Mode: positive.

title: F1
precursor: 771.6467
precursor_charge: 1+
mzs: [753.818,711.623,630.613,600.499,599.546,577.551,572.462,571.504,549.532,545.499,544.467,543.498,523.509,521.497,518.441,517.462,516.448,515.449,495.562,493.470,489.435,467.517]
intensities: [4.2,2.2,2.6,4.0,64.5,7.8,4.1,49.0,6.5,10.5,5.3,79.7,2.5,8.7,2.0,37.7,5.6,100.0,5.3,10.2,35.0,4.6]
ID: Ion formula probably C47H88NaO6+. This scan alone may not settle the call. Retention time: 68.1 min.

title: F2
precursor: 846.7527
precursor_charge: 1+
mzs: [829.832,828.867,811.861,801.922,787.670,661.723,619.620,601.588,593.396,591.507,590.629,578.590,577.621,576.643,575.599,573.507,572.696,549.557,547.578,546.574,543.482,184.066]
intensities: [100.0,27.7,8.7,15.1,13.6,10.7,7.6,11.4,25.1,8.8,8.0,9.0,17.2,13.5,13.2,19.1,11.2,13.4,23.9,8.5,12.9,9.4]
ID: Ion formula probably C53H100NO6+. Retention time: 68.1 min.

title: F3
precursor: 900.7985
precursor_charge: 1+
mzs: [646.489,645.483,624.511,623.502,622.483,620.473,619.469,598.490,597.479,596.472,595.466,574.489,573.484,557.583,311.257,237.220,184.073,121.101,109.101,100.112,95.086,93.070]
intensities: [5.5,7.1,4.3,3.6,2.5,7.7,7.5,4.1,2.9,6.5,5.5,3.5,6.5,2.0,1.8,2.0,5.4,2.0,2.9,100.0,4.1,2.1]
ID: Ion formula probably C57H106NO6+. Estimated probability 0.87. Retention time: 68.4 min.
Assigned peaks: 95.086 = C7H11+

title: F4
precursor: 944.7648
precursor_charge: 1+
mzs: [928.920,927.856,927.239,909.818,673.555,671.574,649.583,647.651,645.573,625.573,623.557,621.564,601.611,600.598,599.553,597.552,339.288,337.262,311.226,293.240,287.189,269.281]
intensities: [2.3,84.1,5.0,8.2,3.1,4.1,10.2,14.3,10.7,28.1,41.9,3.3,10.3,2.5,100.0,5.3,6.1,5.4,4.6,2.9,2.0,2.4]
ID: Likely formula C61H98O6 ([M+NH4]+, ion C61H102NO6+). This scan alone may not settle the call. Estimated probability 0.78. Retention time: 68.4 min.
Assigned peaks: 339.288 = C21H39O3+; 599.553 = C44H71+; 623.557 = C46H71+; 625.573 = C46H73+; 647.651 = C47H83+; 671.574 = C47H75O2+

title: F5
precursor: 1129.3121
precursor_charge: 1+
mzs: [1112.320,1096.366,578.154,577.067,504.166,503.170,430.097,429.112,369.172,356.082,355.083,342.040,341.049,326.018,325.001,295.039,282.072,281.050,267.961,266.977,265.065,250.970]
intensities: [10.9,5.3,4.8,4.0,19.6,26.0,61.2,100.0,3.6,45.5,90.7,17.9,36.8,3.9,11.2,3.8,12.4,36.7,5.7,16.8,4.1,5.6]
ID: Reads as siloxane background ion. This scan alone may not settle the call. Estimated probability 0.93. Retention time: 68.4 min.

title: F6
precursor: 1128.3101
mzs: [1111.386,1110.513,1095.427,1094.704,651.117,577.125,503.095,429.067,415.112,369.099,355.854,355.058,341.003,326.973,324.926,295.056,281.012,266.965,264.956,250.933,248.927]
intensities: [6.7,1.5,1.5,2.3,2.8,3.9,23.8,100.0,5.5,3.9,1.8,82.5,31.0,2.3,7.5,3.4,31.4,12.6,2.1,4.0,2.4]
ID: Reads as siloxane background ion. This scan alone may not settle the call. Estimated probability 0.93. Retention time: 68.5 min.

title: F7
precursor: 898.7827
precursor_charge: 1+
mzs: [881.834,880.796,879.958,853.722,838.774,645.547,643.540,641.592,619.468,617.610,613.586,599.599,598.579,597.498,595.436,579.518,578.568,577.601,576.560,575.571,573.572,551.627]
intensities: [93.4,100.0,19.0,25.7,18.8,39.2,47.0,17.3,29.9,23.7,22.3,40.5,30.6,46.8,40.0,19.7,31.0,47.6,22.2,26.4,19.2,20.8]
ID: Ion formula probably C57H104NO6+. Retention time: 68.6 min.

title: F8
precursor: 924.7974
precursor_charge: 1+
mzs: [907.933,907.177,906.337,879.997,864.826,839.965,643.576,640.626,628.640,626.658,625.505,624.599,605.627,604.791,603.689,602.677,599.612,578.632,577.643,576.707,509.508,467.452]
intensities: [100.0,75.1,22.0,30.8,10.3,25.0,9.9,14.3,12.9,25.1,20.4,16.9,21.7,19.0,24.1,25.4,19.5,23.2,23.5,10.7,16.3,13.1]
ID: Ion formula probably C59H106NO6+. Retention time: 68.8 min.

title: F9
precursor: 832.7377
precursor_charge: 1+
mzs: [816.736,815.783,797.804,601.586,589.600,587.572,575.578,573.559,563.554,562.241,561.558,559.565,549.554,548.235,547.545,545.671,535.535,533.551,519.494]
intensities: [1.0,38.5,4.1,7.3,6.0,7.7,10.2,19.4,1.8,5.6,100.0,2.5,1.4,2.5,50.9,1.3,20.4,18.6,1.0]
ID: Ion formula probably C52H98NO6+. Estimated probability 0.73. Retention time: 68.8 min.
Assigned peaks: 547.545 = C37H71O2+; 561.558 = C38H73O2+; 573.559 = C39H73O2+; 575.578 = C39H75O2+

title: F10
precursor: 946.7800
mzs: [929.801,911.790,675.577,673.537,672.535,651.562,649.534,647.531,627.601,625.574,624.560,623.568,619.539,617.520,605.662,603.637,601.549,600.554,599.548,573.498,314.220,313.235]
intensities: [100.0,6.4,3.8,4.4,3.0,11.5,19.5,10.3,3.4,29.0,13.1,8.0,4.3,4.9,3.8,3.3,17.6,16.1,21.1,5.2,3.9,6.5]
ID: Ion formula probably C61H104NO6+. This scan alone may not settle the call. Retention time: 68.8 min.

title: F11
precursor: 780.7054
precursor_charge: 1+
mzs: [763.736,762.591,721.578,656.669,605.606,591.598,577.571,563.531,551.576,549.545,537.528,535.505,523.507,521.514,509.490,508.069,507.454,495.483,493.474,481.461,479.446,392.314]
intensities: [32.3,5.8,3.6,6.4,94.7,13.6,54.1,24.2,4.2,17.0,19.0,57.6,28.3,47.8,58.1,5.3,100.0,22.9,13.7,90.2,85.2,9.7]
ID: The ion is C48H94NO6+. This scan alone may not settle the call. Retention time: 68.8 min.

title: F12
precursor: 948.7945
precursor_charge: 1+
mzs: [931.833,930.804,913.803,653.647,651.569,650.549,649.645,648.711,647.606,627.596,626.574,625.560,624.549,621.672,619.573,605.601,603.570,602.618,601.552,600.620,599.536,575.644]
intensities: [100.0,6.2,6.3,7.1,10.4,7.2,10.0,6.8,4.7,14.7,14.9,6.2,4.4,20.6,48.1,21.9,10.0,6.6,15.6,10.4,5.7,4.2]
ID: Ion formula probably C61H106NO6+. This scan alone may not settle the call. Retention time: 68.8 min.

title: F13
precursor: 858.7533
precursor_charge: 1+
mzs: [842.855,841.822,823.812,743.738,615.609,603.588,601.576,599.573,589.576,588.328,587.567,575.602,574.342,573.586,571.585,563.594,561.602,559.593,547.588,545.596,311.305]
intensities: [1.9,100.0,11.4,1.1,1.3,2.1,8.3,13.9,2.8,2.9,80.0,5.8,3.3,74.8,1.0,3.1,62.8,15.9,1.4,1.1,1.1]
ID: Ion formula probably C54H100NO6+. Retention time: 68.9 min.

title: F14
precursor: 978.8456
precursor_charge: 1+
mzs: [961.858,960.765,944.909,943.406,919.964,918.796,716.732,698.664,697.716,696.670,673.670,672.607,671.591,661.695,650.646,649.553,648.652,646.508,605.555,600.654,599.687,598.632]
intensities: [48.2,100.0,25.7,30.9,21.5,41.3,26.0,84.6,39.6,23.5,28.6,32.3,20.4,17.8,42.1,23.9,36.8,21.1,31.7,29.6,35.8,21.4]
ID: Ion formula probably C63H112NO6+. Retention time: 68.9 min.

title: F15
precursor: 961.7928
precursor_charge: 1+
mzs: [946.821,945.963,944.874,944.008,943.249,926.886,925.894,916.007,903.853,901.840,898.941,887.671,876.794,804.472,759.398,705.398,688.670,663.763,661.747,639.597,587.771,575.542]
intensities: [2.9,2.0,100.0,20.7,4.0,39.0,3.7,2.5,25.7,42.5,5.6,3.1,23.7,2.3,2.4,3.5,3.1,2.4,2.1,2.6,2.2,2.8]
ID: Ion formula probably C54H110N2O9P+. Much of the strong signal is not assigned to this ion. Retention time: 69.0 min.

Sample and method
Species: Mus musculus
MS platform: LTQ Orbitrap Velos
Sample metadata: material: lung; time: 1 days; method: lipidomics LC-MS/MS positive mode, LTQ Orbitrap Velos; treatment: mock infection (PBS)
Study: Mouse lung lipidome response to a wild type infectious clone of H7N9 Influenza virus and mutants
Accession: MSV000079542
